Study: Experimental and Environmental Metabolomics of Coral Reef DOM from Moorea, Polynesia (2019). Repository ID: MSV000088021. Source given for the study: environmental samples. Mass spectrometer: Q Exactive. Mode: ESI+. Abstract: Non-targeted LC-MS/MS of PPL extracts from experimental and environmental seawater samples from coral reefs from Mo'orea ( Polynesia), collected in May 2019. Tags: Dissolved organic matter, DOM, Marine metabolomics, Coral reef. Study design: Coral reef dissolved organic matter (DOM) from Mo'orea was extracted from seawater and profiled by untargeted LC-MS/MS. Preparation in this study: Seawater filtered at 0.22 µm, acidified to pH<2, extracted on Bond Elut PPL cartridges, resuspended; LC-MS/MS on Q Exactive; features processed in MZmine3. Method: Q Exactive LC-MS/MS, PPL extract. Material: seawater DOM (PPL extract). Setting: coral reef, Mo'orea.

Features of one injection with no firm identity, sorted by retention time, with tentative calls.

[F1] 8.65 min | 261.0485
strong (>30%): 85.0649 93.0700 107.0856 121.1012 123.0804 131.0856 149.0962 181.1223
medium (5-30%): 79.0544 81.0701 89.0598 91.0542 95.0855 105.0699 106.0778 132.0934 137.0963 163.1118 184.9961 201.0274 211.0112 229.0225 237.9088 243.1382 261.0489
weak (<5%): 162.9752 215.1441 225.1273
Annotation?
Ion formula probably C11H18BrO2+.
Assigned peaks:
- 79.0544 C6H7+
- 81.0701 C6H9+
- 85.0649 C5H9O+
- 91.0542 C7H7+
- 93.0700 C7H9+
- 95.0855 C7H11+
- 105.0699 C8H9+
- 107.0856 C8H11+
- 121.1012 C9H13+
- 123.0804 C8H11O+
- 131.0856 C10H11+
- 137.0963 C9H13O+
- 149.0962 C10H13O+
- 162.9752 C5H8BrO+ loss of C6H10O
- 163.1118 C11H15O+ loss of H3BrO
- 181.1223 C11H17O2+ loss of HBr
- 184.9961 C8H10Br+ loss of C3H8O2
- 201.0274 C9H14Br+ loss of C2H4O2
- 211.0112 C10H12Br+ loss of CH6O2
- 229.0225 C10H14BrO+ loss of CH4O
- 261.0489 C11H18BrO2+ precursor
Structure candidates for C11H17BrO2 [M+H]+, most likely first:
- CC12CCC(Br)C(C)(C)C1CC(=O)O2 (4%)
- COC(C)(CBr)C1CC=C(C)C(=O)C1 (4%)
- methyl 4-(bromomethyl)bicyclo[2.2.2]octane-1-carboxylate, COC(=O)C12CCC(CBr)(CC1)CC2 (4%)
- none of these (88%)

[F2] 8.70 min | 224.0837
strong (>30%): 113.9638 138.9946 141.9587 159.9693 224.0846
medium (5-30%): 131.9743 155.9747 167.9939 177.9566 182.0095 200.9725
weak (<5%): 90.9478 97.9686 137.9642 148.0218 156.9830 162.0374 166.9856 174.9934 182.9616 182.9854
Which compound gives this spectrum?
Likely iron adduct ion: FeC9H21ONa+.

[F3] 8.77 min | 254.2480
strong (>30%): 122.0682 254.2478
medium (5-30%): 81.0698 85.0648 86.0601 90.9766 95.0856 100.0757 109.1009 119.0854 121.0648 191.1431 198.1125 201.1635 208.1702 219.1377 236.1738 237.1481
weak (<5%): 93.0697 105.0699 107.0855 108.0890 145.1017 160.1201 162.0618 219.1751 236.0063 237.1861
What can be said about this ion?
Ion formula probably C16H32NO+. This ion alone may not settle the call.

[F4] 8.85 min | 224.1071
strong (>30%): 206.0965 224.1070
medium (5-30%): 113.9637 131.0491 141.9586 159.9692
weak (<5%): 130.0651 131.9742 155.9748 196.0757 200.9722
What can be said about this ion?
Ion C15H14NO+, likely [M+H]+ of C15H13NO; structure open.
Assigned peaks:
- 131.0491 C9H7O+ loss of C6H7N
- 196.0757 C13H10NO+ loss of C2H4
- 206.0965 C15H12N+ loss of H2O
- 224.1070 C15H14NO+ precursor

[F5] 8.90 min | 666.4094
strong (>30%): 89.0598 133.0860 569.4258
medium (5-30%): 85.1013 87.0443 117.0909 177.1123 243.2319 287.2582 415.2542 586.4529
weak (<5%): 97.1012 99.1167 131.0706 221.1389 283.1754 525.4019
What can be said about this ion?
Ion C29H64NO13S+, likely [M+NH4]+ of C29H60O13S; structure open. Likely class: Organic sulfuric acids and derivatives.
Assigned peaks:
- 85.1013 C6H13+
- 87.0443 C4H7O2+
- 89.0598 C4H9O2+
- 117.0909 C6H13O2+
- 133.0860 C6H13O3+
- 177.1123 C8H17O4+
- 221.1389 C10H21O5+
- 243.2319 C15H31O2+
- 287.2582 C17H35O3+
- 415.2542 C18H39O10+
- 569.4258 C29H61O10+ loss of H3NO3S
Structure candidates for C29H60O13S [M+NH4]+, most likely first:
- CCCCCCCCCCCOCCOCCOCCOCCOCCOCCOCCOCCOCCOS(=O)(=O)O (in silico) (15%)
- none of these (85%)

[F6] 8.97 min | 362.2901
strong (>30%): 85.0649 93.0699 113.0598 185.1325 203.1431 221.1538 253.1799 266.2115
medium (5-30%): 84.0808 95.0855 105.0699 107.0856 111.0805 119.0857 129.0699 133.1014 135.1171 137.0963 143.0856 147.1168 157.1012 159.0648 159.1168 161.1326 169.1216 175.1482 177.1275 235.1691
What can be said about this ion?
Ion formula probably C19H40NO5+. This ion alone may not settle the call.
Assigned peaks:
- 84.0808 C5H10N+
- 85.0649 C5H9O+
- 93.0699 C7H9+
- 95.0855 C7H11+
- 105.0699 C8H9+
- 107.0856 C8H11+
- 111.0805 C7H11O+
- 113.0598 C6H9O2+
- 119.0857 C9H11+
- 129.0699 C10H9+
- 133.1014 C10H13+
- 135.1171 C10H15+
- 137.0963 C9H13O+
- 143.0856 C11H11+
- 147.1168 C11H15+
- 157.1012 C12H13+
- 159.0648 C7H11O4+
- 159.1168 C12H15+
- 161.1326 C12H17+
- 169.1216 C10H17O2+
- 175.1482 C13H19+
- 177.1275 C12H17O+
- 185.1325 C14H17+
- 266.2115 C16H28NO2+ loss of C3H12O3

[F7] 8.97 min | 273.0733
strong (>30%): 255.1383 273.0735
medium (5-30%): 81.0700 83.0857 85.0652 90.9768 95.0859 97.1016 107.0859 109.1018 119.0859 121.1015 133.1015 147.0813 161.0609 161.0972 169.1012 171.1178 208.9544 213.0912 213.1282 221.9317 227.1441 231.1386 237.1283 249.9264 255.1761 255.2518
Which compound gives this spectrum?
The ion is C13H14NaO5+. This ion alone may not settle the call.

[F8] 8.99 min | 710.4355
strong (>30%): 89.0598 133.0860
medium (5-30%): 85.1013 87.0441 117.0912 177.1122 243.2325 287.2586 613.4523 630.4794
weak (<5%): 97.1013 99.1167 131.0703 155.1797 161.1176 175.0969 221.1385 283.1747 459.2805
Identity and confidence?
Precursor loses SO3 to 630.4794. By mass alone: 133.0860 C6H13O3+, 117.0912 C6H13O2+, 89.0598 C4H9O2+, 87.0441 C4H7O2+, 85.1013 C6H13+. No formula scored well. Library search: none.

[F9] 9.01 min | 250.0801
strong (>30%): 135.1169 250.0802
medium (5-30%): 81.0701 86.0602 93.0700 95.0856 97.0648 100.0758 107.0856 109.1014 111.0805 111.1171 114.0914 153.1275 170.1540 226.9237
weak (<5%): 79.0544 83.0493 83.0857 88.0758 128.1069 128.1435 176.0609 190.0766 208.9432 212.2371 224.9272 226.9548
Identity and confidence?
By mass alone: 114.0914 C6H12NO+, 100.0758 C5H10NO+, 97.0648 C6H9O+, 88.0758 C4H10NO+, 86.0602 C4H8NO+, 83.0493 C5H7O+. No formula scored well. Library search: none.

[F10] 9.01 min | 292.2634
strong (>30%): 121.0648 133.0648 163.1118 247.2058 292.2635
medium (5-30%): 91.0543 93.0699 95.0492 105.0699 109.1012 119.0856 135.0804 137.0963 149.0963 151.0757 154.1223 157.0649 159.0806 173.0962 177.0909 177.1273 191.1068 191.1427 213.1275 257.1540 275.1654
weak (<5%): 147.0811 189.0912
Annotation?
Ion formula probably C19H34NO+.
Assigned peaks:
- 91.0543 C7H7+
- 93.0699 C7H9+
- 95.0492 C6H7O+
- 105.0699 C8H9+
- 109.1012 C8H13+
- 119.0856 C9H11+
- 121.0648 C8H9O+
- 133.0648 C9H9O+
- 135.0804 C9H11O+
- 137.0963 C9H13O+
- 147.0811 C10H11O+
- 149.0963 C10H13O+
- 154.1223 C9H16NO+
- 163.1118 C11H15O+
- 177.1273 C12H17O+
- 191.1427 C13H19O+
- 247.2058 C17H27O+ loss of C2H7N
- 292.2635 C19H34NO+ precursor

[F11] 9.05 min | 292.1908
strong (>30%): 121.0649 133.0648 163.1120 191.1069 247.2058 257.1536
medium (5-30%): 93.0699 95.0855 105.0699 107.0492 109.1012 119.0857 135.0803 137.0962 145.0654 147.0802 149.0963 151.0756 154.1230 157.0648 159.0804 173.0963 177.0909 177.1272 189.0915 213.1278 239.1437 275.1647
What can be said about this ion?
The ion is C17H26NO3+.
Assigned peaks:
- 93.0699 C7H9+
- 95.0855 C7H11+
- 105.0699 C8H9+
- 107.0492 C7H7O+
- 109.1012 C8H13+
- 119.0857 C9H11+
- 121.0649 C8H9O+
- 133.0648 C9H9O+
- 135.0803 C9H11O+
- 137.0962 C9H13O+
- 145.0654 C10H9O+
- 147.0802 C10H11O+
- 149.0963 C10H13O+
- 151.0756 C9H11O2+
- 154.1230 C9H16NO+
- 157.0648 C11H9O+
- 159.0804 C11H11O+
- 163.1120 C11H15O+
- 173.0963 C12H13O+
- 177.0909 C11H13O2+
- 177.1272 C12H17O+
- 189.0915 C12H13O2+
- 191.1069 C12H15O2+
- 213.1278 C15H17O+ loss of C2H9NO2
- 239.1437 C17H19O+ loss of 2 H2O + NH3
- 257.1536 C17H21O2+ loss of H2O + NH3
- 275.1647 C17H23O3+ loss of NH3

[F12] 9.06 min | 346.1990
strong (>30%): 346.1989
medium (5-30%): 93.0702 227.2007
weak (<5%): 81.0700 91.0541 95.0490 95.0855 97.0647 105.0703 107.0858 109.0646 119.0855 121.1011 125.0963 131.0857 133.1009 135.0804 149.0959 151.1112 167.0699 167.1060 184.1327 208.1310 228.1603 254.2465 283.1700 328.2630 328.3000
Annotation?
Ion formula probably C18H29NNaO4+. This ion alone may not settle the call.
Assigned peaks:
- 81.0700 C6H9+
- 91.0541 C7H7+
- 93.0702 C7H9+
- 95.0490 C6H7O+
- 95.0855 C7H11+
- 97.0647 C6H9O+
- 105.0703 C8H9+
- 107.0858 C8H11+
- 109.0646 C7H9O+
- 119.0855 C9H11+
- 121.1011 C9H13+
- 125.0963 C8H13O+
- 131.0857 C10H11+
- 133.1009 C10H13+
- 135.0804 C9H11O+
- 149.0959 C10H13O+
- 151.1112 C10H15O+
- 167.0699 C9H11O3+
- 167.1060 C10H15O2+
- 184.1327 C10H18NO2+
- 208.1310 C10H19NNaO2+
- 227.2007 C14H27O2+
- 228.1603 C12H22NO3+
- 346.1989 C18H29NNaO4+ precursor

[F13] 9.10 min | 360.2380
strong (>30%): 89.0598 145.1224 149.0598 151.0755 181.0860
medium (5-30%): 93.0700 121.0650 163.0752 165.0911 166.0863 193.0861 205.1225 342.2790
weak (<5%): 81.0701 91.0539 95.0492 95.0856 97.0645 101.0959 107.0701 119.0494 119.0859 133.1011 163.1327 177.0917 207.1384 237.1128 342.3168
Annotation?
Candidate ion formulas, none certain: C18H34NO6+ (score 0.79, explains 89%). Under C18H34NO6+: fragment formulas: 193.0861 C11H13O3+, 181.0860 C10H13O3+, 166.0863 C9H12NO2+, 165.0911 C10H13O2+, 163.0752 C10H11O2+, 151.0755 C9H11O2+, 149.0598 C9H9O2+, 145.1224 C8H17O2+, 121.0650 C8H9O+, 101.0959 C6H13O+, 93.0700 C7H9+, 89.0598 C4H9O2+. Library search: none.

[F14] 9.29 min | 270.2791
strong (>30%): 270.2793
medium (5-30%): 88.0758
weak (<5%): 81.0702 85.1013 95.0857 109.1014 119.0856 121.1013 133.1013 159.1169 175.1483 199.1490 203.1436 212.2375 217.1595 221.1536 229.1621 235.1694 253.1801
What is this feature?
Ion C17H36NO+, likely [M+H]+ of C17H35NO; structure open.
Assigned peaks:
- 81.0702 C6H9+
- 85.1013 C6H13+
- 88.0758 C4H10NO+
- 95.0857 C7H11+
- 109.1014 C8H13+
- 121.1013 C9H13+
- 270.2793 C17H36NO+ precursor

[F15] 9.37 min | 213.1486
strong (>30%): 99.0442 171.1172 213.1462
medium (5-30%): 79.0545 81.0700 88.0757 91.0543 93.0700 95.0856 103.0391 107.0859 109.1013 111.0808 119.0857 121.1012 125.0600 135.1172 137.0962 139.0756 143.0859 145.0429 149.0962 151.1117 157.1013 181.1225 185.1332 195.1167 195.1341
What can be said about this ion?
Precursor loses CH4O to 181.1225. By mass alone: 151.1117 C10H15O+, 139.0756 C8H11O2+, 137.0962 C9H13O+, 135.1172 C10H15+, 125.0600 C7H9O2+, 121.1012 C9H13+, 111.0808 C7H11O+, 109.1013 C8H13+, 107.0859 C8H11+, 103.0391 C4H7O3+, 99.0442 C5H7O2+, 95.0856 C7H11+, 93.0700 C7H9+, 81.0700 C6H9+, 79.0545 C6H7+. No formula scored well. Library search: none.

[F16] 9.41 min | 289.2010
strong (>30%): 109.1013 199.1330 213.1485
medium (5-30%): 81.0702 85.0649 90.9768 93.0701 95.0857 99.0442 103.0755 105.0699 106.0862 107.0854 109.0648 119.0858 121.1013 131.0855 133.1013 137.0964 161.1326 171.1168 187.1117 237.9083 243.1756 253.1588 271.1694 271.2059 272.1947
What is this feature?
Ion C15H29O5+, likely [M+H]+ of C15H28O5; structure open.
Assigned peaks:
- 81.0702 C6H9+
- 85.0649 C5H9O+
- 93.0701 C7H9+
- 95.0857 C7H11+
- 99.0442 C5H7O2+
- 103.0755 C5H11O2+
- 105.0699 C8H9+
- 107.0854 C8H11+
- 109.0648 C7H9O+
- 109.1013 C8H13+
- 119.0858 C9H11+
- 121.1013 C9H13+
- 131.0855 C10H11+
- 133.1013 C10H13+
- 137.0964 C9H13O+
- 161.1326 C12H17+
- 171.1168 C13H15+
- 187.1117 C13H15O+
- 199.1330 C11H19O3+ loss of C4H10O2
- 213.1485 C12H21O3+ loss of C3H8O2

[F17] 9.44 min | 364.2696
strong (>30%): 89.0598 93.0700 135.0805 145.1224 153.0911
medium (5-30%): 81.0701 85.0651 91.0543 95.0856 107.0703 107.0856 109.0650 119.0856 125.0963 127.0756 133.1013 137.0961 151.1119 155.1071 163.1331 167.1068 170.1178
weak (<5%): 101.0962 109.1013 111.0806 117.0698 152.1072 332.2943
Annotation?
Ion formula probably C18H38NO6+.
Assigned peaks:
- 81.0701 C6H9+
- 85.0651 C5H9O+
- 89.0598 C4H9O2+
- 91.0543 C7H7+
- 93.0700 C7H9+
- 95.0856 C7H11+
- 107.0703 C4H11O3+
- 107.0856 C8H11+
- 109.0650 C7H9O+
- 109.1013 C8H13+
- 117.0698 C9H9+
- 119.0856 C9H11+
- 125.0963 C8H13O+
- 127.0756 C7H11O2+
- 133.1013 C10H13+
- 135.0805 C9H11O+
- 137.0961 C9H13O+
- 145.1224 C8H17O2+
- 151.1119 C10H15O+
- 153.0911 C9H13O2+
- 155.1071 C9H15O2+
- 163.1331 C8H19O3+
- 167.1068 C10H15O2+
- 170.1178 C9H16NO2+

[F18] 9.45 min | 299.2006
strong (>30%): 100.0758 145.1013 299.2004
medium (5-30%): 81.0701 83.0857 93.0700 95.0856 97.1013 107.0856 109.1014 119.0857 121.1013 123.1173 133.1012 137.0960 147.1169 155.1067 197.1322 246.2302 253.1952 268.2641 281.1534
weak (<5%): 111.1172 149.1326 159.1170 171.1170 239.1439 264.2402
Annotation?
The ion is C20H27O2+.
Assigned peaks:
- 81.0701 C6H9+
- 83.0857 C6H11+
- 93.0700 C7H9+
- 95.0856 C7H11+
- 97.1013 C7H13+
- 107.0856 C8H11+
- 109.1014 C8H13+
- 111.1172 C8H15+
- 119.0857 C9H11+
- 121.1013 C9H13+
- 123.1173 C9H15+
- 133.1012 C10H13+
- 137.0960 C9H13O+
- 145.1013 C11H13+
- 147.1169 C11H15+
- 149.1326 C11H17+
- 155.1067 C9H15O2+
- 159.1170 C12H15+
- 171.1170 C13H15+
- 197.1322 C15H17+
- 239.1439 C17H19O+ loss of C3H8O
- 253.1952 C19H25+ loss of CH2O2
- 299.2004 C20H27O2+ precursor
Structure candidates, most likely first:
- CC(C)(O)c1ccc2c(c1)CCC1C(C)(C(=O)O)CCCC21C as [M+H-H2O]+ (27%)
- C=CCc1ccc2c(c1)CCC1C(C)(C(=O)O)CCCC21C as [M+H]+ (8%)
- CC(C)c1ccc2c(c1)C(O)CC1C(C)(C(=O)O)CCCC21C as [M+H-H2O]+ (4%)
- none of these (61%)

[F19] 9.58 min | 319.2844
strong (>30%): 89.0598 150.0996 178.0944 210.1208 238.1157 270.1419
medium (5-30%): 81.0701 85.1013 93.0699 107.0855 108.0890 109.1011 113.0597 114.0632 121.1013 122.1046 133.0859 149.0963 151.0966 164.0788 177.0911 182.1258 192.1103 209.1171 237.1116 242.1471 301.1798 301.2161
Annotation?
Ion formula probably C18H39O4+. Much of the strong signal is not assigned to this ion.
